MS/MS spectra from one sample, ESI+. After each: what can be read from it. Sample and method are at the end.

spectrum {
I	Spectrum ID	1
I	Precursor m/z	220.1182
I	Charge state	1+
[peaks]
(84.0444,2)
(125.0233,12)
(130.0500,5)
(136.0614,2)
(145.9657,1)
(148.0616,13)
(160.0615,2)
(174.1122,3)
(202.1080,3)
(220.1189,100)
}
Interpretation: [M+H]+ of C10H13N5O; best candidate, uncertain: Zeatin, CC(=CCNc1nc[nH]c2ncnc1-2)CO. A better scan would help confirm this. Estimated probability 0.63. It comes off at 51 s.
Candidates for C10H13N5O [M+H]+, with the chance of each: Zeatin, CC(=CCNc1nc[nH]c2ncnc1-2)CO (63%); something else (37%)
Assigned peaks: 220.1189 C10H14N5O+ (precursor); 202.1080 C10H12N5+ loss of H2O; 160.0615 C7H6N5+ loss of C3H8O; 148.0616 C6H6N5+ loss of C4H8O; 136.0614 C5H6N5+ loss of C5H8O; 84.0444 C4H6NO+ loss of C6H8N4

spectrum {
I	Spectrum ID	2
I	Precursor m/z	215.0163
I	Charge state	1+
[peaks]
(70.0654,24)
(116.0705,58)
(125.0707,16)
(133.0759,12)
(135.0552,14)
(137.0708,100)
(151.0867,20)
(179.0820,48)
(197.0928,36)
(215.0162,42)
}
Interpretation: Reads as inorganic or metal-containing ion. A better scan would help confirm this. Estimated probability 0.78. It comes off at 56 s.

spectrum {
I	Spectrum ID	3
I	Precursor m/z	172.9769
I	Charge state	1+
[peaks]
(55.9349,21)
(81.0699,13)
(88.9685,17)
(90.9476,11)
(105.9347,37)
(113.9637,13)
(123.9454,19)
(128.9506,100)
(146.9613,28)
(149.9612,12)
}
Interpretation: Reads as inorganic or metal-containing ion. Estimated probability 0.80. It comes off at 57 s.

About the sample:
Sample origin: Paenibacillus alvei
MS platform: Q Exactive
Study design: Three Paenibacillus species were grown in spent coffee grounds and sampled over an 8-day incubation. Uninoculated coffee grounds and culture medium blanks serve as controls to see how each bacterium changes the coffee metabolome.
This injection: method: C18 positive mode Q Exactive; material: spent coffee grounds; extract: methanol-water 1:1; treatment: inoculated with Paenibacillus; time: 2 days
Data set: Paenibacillus in spent coffee grounds
Repository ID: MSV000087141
